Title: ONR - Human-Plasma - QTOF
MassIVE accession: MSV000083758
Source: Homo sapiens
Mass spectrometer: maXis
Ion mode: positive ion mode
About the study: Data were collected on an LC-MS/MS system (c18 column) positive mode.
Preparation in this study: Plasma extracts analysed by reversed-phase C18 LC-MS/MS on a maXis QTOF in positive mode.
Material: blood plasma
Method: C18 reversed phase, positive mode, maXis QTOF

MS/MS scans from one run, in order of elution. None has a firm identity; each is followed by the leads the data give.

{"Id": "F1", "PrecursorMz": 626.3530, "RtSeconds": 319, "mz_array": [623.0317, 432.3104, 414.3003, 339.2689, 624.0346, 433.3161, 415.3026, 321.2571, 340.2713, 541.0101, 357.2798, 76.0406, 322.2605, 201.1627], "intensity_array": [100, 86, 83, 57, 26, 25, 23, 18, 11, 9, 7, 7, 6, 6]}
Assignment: Ion C32H52NO11+, likely [M+H]+ of C32H51NO11; structure open. Estimated probability 0.98.
Possible structures for C32H51NO11 [M+H]+ (probability): Glycochenodeoxycholic acid 3-glucuronide, CC(CCC(=O)NCC(=O)O)C1CCC2C3C(O)CC4CC(OC5OC(C(=O)O)C(O)C(O)C5O)CCC4(C)C3CCC12C 23%; CC(CCC(=O)NCC(=O)O)C1CCC2C3CCC4CC(OC5OC(C(=O)O)C(O)C(O)C5O)CCC4(C)C3CC(O)C12C (in silico) 8%; not listed 69%

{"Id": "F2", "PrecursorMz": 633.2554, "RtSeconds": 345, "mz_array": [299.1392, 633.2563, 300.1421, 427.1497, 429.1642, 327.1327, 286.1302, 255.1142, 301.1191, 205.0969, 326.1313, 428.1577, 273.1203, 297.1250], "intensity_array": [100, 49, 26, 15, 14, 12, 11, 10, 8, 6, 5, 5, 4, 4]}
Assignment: Tentative composition C33H37N4O9+. Estimated probability 0.66.

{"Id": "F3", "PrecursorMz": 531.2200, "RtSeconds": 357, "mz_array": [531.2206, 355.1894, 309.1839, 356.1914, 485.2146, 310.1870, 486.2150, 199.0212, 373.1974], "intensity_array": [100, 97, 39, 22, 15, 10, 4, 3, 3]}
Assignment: Ion C26H36NaO10+, likely [M+Na]+ of C26H36O10; structure open. Estimated probability 0.90.

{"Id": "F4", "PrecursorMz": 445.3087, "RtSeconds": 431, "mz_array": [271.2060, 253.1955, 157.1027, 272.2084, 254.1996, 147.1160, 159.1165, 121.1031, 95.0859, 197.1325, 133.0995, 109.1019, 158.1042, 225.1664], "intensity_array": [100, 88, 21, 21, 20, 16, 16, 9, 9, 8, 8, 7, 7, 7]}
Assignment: Small ions: 159.1165 C12H15+, 109.1019 C8H13+, 95.0859 C7H11+.

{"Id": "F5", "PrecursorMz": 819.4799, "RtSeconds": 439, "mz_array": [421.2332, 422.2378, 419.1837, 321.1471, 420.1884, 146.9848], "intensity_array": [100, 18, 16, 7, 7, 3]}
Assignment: Tentative composition C36H78NaO14P2+. Estimated probability 0.82.

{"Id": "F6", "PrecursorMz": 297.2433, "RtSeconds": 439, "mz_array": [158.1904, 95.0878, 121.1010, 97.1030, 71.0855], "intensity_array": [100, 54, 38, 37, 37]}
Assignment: Tentative composition C18H33O3+. A better scan would help confirm this. Much of the strong signal is not assigned to this ion.

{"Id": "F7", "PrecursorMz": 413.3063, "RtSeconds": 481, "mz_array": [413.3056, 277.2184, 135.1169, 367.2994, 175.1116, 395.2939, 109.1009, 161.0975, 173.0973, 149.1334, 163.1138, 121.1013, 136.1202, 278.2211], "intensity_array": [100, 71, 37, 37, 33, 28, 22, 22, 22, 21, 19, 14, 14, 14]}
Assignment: Ion C27H41O3+, likely [M+H]+ of C27H40O3; structure open. Likely class: Steroids and steroid derivatives. Estimated probability 0.92.
Possible structures for C27H40O3 [M+H]+ (probability): CC(CCCC(C)C1CCC2C3C=CC4=CC(=O)CCC4(C)C3CCC12C)C(=O)O (in silico) 15%; COC(=O)CCCCC(C)C1CCC2C3C=CC4=CC(=O)CCC4(C)C3CCC12C 4%; not listed 81%

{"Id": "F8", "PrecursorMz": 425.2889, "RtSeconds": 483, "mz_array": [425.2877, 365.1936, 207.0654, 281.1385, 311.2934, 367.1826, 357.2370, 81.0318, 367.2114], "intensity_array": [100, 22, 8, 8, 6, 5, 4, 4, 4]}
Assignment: Tentative composition C22H42NaO6+.

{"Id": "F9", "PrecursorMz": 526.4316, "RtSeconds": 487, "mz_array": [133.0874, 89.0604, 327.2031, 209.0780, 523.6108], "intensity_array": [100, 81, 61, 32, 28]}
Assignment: Tentative composition C27H60NO8+.

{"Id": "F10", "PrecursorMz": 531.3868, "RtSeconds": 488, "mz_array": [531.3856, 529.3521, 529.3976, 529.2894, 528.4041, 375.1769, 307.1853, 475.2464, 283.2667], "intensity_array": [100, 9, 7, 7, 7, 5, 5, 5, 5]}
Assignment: Tentative composition C27H56NaO8+. This ion alone may not settle the call.

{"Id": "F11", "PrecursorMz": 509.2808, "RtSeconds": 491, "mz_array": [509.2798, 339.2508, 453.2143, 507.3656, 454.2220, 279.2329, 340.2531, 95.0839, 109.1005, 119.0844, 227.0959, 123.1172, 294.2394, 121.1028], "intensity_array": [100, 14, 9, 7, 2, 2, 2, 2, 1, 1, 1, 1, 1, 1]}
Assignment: Tentative composition C29H43NaO4P+. This ion alone may not settle the call.

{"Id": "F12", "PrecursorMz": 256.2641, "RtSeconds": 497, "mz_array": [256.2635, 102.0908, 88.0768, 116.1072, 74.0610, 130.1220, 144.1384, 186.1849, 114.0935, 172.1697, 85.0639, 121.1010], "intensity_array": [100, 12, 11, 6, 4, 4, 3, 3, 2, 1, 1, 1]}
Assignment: Likely Palmitamide, CCCCCCCCCCCCCCCC(N)=O or a close isomer (C16H33NO, [M+H]+). Likely class: Fatty Acyls. Estimated probability 0.73.
Possible structures for C16H33NO [M+H]+ (probability): Palmitamide, CCCCCCCCCCCCCCCC(N)=O 73%; not listed 27%

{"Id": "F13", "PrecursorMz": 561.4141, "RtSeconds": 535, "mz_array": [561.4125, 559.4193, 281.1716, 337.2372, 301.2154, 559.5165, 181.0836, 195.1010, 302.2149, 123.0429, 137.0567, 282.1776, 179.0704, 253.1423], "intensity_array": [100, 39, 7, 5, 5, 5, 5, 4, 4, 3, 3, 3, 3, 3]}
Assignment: Tentative composition C34H57O6+. A better scan would help confirm this.

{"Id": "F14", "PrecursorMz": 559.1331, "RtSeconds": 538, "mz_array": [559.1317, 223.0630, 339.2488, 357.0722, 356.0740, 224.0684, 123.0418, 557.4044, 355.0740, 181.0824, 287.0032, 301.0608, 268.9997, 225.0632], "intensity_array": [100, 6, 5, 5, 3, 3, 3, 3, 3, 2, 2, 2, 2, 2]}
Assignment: Reads as siloxane background ion. A better scan would help confirm this. Estimated probability 0.93.

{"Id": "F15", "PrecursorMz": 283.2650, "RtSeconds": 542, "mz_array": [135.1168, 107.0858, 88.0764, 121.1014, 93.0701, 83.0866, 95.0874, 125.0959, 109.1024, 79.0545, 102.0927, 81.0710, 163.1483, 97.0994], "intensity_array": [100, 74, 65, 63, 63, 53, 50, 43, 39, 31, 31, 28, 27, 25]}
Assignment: Small ions: 79.0545 C6H7+.

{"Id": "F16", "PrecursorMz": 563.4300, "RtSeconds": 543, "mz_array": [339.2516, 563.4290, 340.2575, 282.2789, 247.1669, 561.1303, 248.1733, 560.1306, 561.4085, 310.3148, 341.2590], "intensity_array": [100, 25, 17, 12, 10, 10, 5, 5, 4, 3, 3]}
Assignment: Tentative composition C32H60NaO6+. A better scan would help confirm this. Estimated probability 0.66.

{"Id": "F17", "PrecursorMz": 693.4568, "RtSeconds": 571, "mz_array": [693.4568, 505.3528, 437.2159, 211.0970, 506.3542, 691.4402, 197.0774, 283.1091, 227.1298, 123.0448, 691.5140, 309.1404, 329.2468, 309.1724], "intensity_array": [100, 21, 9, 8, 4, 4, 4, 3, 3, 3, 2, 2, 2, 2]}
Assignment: Tentative composition C37H66NaO10+.

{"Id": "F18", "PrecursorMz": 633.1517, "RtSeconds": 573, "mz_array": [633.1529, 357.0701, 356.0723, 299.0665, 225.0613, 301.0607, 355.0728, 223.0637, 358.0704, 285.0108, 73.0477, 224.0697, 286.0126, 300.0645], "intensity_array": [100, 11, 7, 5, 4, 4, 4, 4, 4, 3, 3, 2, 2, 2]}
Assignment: Unassigned.

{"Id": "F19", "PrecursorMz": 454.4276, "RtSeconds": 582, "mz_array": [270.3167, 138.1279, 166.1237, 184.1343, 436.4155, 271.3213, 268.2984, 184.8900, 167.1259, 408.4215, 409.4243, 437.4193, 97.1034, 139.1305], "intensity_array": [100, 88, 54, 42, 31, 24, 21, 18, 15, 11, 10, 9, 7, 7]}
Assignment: Neutral losses: CH2O2 to 408.4215. Small ions: 138.1279 C9H16N+.

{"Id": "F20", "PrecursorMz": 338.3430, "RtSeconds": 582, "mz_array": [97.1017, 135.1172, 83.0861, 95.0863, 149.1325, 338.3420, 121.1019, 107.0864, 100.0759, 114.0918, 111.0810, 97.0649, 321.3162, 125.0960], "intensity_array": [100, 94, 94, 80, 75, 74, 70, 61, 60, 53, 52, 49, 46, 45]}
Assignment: Ion C22H44NO+, likely [M+H]+ of C22H43NO; structure open. Likely class: Fatty Acyls. Estimated probability 0.97.

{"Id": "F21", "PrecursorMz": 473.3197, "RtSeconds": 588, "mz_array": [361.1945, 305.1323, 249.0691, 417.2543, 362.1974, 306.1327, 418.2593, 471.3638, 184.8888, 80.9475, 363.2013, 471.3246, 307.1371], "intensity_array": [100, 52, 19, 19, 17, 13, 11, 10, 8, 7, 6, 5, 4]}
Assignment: Ranked ion formulas (unconfirmed): C36H41+, score 0.19.

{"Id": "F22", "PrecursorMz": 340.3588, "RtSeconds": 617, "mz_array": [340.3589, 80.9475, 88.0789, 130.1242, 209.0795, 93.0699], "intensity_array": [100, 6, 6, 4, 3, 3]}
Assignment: Tentative composition C22H46NO+. A better scan would help confirm this.

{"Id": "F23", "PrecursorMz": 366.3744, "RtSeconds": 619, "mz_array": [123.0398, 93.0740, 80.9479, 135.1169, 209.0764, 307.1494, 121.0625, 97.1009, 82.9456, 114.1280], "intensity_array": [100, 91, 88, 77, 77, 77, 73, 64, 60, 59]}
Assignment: Tentative composition C24H48NO+. A better scan would help confirm this. Much of the strong signal is not assigned to this ion.

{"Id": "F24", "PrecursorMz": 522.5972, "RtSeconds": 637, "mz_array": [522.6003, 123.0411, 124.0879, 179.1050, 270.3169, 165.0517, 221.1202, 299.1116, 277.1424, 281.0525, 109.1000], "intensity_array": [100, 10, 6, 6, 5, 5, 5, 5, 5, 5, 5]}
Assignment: Tentative composition C36H76N+.

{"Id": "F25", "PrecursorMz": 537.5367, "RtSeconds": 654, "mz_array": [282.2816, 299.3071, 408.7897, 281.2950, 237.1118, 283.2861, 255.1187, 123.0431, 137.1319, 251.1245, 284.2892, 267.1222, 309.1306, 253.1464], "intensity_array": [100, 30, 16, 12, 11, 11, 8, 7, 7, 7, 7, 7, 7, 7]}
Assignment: Tentative composition C34H69N2O2+.

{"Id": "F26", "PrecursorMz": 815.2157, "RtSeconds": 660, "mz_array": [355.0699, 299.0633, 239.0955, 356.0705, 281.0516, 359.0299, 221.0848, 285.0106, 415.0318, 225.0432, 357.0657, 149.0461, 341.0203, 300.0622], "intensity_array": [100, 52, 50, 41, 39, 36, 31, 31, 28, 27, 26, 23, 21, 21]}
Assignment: Small ions: 149.0461 C6H5N4O+.

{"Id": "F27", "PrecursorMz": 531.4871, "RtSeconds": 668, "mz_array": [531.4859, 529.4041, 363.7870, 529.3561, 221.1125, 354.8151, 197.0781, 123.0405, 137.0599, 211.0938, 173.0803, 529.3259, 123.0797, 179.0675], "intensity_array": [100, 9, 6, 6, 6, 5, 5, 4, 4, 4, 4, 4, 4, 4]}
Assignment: The ion is C32H64N2NaO2+. This ion alone may not settle the call.

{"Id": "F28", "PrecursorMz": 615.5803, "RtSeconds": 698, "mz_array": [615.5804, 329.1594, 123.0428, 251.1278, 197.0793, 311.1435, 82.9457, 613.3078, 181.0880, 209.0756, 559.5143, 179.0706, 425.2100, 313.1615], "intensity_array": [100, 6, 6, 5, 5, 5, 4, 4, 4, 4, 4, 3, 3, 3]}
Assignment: Tentative composition C38H76N2NaO2+. This ion alone may not settle the call.

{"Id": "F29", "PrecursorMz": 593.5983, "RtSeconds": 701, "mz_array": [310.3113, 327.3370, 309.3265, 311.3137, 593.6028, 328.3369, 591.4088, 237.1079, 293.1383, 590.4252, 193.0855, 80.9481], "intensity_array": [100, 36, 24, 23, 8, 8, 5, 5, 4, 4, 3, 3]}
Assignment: [M+H]+ of C38H76N2O2; a weak lead is CCCCCCCCCCCCCCCCCC(=O)NCCNC(=O)CCCCCCCCCCCCCCCCC or something close to it. A better scan would help confirm this. Estimated probability 0.63.
Possible structures for C38H76N2O2 [M+H]+ (probability): CCCCCCCCCCCCCCCCCC(=O)NCCNC(=O)CCCCCCCCCCCCCCCCC 63%; N-(2-aminoethyl)-N-octadecanoyloctadecanamide, CCCCCCCCCCCCCCCCCC(=O)N(CCN)C(=O)CCCCCCCCCCCCCCCCC 3%; CC(C)CCCCCCCCCCCCCCC(=O)NCCNC(=O)CCCCCCCCCCCCCCC(C)C 3%; not listed 31%
